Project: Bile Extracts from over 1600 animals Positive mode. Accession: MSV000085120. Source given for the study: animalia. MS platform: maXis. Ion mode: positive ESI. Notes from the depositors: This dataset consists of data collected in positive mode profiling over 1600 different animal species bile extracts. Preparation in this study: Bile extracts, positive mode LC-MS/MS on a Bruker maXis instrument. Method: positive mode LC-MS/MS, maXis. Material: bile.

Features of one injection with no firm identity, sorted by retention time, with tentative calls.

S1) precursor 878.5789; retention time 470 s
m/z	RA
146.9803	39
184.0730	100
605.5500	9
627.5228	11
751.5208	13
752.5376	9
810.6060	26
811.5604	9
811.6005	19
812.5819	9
Best ion formula, uncertain: C47H86NNaO10P+. Another ion of the same compound would help confirm this.
Peaks: 146.9803: C2H5NaO4P+

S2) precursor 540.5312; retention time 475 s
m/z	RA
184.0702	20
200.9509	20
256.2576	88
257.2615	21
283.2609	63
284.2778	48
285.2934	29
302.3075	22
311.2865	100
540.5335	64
Best ion formula, uncertain: C34H70NO3+. A better scan would help confirm this. Some main peaks are unassigned, so the spectrum may be mixed.

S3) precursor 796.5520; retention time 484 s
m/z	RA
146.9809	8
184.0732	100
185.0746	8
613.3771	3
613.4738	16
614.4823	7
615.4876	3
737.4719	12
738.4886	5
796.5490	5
Best ion formula, uncertain: C42H80NNaO9P+.
Peaks: 146.9809: C2H5NaO4P+ | 737.4719: C39H71NaO9P+ (C3H9N lost) | 796.5490: C42H80NNaO9P+ (precursor)

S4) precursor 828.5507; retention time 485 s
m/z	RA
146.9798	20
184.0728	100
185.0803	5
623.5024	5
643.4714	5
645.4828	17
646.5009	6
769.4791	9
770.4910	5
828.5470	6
Best ion formula, uncertain: C46H80NNaO8P+.
Peaks: 185.0803: C9H13O4+ | 769.4791: C43H71NaO8P+ (C3H9N lost) | 828.5470: C46H80NNaO8P+ (precursor)

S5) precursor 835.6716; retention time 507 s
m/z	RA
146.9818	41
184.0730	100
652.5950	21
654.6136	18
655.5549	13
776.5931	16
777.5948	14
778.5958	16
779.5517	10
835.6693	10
Best ion formula, uncertain: C49H92N2O6P+.
Peaks: 184.0730: C5H15NO4P+ | 776.5931: C46H83NO6P+ (C3H9N lost) | 777.5948: C45H82N2O6P+ (C4H10 lost) | 835.6693: C49H92N2O6P+ (precursor)

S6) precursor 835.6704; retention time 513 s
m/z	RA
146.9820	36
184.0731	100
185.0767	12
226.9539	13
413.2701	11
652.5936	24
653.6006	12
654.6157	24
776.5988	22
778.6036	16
Best ion formula, uncertain: C49H92N2O6P+.
Peaks: 184.0731: C5H15NO4P+ | 776.5988: C46H83NO6P+ (C3H9N lost) | 778.6036: C46H85NO6P+ (C3H7N lost)

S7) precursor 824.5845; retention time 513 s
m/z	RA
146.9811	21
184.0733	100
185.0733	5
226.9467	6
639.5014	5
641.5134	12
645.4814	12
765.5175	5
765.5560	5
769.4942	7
Best ion formula, uncertain: C46H83NO9P+. A better scan would help confirm this.
Peaks: 184.0733: C5H15NO4P+

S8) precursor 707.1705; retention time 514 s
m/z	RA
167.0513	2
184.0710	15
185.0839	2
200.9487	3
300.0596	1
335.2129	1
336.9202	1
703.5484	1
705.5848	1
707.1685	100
Likely siloxane background ion. A better scan would help confirm this.

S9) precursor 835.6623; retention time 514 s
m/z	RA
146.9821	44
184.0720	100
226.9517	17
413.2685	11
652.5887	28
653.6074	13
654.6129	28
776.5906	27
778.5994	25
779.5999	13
Best ion formula, uncertain: C49H92N2O6P+. A better scan would help confirm this.
Peaks: 184.0720: C5H15NO4P+ | 776.5906: C46H83NO6P+ (C3H9N lost) | 779.5999: C45H84N2O6P+ (C4H8 lost)

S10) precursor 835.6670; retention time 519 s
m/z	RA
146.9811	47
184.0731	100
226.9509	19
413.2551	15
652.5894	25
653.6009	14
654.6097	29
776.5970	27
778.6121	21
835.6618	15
Ion C49H92N2O6P+, likely [M+H-H2O]+ of C49H93N2O7P; structure open. Likely class: Sphingolipids.
Peaks: 184.0731: C5H15NO4P+ | 776.5970: C46H83NO6P+ (C3H9N lost) | 778.6121: C46H85NO6P+ (C3H7N lost) | 835.6618: C49H92N2O6P+ (precursor)

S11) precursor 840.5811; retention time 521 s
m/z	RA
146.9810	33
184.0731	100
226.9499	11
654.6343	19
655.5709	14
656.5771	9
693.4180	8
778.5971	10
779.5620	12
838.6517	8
Best ion formula, uncertain: C46H83NO10P+. A better scan would help confirm this.
Peaks: 184.0731: C5H15NO4P+

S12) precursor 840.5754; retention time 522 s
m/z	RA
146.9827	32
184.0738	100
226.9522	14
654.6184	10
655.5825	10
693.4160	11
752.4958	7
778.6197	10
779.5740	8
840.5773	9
Best ion formula, uncertain: C46H83NO10P+. Likely class: Glycerophospholipids.
Peaks: 146.9827: C4H4O4P+ | 654.6184: C44H80NO2+ | 752.4958: C45H71NO6P+ (CH12O4 lost) | 840.5773: C46H83NO10P+ (precursor)

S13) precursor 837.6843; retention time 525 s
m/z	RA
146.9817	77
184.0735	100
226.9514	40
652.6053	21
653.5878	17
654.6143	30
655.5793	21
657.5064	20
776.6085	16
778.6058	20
Best ion formula, uncertain: C47H95N2NaO6P+. A better scan would help confirm this.
Peaks: 146.9817: C2H5NaO4P+ | 778.6058: C44H86NNaO6P+ (C3H9N lost)

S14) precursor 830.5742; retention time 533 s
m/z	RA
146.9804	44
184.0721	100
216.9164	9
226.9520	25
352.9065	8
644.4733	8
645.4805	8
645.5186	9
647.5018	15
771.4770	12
Best ion formula, uncertain: C46H82NNaO8P+. A better scan would help confirm this.
Peaks: 146.9804: C2H5NaO4P+

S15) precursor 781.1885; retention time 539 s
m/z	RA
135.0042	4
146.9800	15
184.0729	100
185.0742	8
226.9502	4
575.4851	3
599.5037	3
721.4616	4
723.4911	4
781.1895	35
Likely siloxane background ion. A better scan would help confirm this.

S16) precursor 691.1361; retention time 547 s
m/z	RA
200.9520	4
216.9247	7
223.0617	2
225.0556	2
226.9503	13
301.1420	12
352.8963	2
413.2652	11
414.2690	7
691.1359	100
Likely inorganic or metal-containing ion. A better scan would help confirm this.

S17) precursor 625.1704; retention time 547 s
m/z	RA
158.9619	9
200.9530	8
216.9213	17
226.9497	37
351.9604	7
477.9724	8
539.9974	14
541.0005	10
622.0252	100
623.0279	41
Best ion formula, uncertain: C28H33O16+. This spectrum alone may not be enough to confirm it. Some main peaks are unassigned, so the spectrum may be mixed.

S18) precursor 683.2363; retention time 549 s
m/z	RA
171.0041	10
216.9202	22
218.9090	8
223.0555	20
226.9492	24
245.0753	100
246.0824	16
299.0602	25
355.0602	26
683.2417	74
Likely siloxane background ion. A better scan would help confirm this.

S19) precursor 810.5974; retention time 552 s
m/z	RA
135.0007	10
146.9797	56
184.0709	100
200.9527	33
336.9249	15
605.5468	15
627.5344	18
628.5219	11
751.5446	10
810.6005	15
Likely the lipid PC 38:4 (C46H84NO8P, [M+H]+).
Peaks: 627.5344: C41H71O4+ | 810.6005: C46H85NO8P+ (precursor)

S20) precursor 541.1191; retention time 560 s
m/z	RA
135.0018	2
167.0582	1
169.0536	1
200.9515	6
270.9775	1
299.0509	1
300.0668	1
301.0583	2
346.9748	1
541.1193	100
Likely siloxane background ion. A better scan would help confirm this.

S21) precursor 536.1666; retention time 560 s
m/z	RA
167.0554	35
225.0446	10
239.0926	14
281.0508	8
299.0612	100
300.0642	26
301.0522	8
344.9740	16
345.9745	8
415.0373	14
Likely siloxane background ion.

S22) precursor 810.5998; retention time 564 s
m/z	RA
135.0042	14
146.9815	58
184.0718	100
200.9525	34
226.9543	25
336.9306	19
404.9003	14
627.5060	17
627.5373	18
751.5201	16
Likely the lipid PC 38:4 (C46H84NO8P, [M+H]+).

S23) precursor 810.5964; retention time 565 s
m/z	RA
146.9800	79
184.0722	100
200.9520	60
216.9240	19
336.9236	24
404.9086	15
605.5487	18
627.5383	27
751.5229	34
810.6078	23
Likely the lipid PC 38:4 (C46H84NO8P, [M+H]+).

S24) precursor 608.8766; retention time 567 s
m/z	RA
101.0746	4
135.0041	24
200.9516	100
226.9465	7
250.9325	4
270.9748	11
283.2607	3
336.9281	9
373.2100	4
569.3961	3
Likely inorganic or metal-containing ion.

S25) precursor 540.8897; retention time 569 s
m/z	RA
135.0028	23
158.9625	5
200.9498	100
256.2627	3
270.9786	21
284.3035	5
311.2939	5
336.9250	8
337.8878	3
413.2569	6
Likely inorganic or metal-containing ion.

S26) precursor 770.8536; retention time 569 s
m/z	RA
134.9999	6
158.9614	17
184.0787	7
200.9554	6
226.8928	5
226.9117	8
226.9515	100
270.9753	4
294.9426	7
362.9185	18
Likely salt cluster ion: C11H7O18F6Na10+.

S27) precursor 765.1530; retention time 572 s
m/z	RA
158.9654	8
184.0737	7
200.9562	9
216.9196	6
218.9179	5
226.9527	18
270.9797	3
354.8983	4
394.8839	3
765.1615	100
Likely siloxane background ion. A better scan would help confirm this.

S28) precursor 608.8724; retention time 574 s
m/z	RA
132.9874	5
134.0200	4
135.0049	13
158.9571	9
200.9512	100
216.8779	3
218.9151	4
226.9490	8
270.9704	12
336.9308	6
Likely inorganic or metal-containing ion.

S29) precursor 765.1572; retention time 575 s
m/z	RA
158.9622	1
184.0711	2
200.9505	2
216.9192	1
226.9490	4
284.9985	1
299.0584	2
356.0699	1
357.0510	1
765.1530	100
Likely siloxane background ion. A better scan would help confirm this.

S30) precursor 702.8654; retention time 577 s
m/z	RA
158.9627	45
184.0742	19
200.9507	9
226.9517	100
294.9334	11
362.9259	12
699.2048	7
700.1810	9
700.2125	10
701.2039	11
Likely salt cluster ion: C10O10F15Na6+.
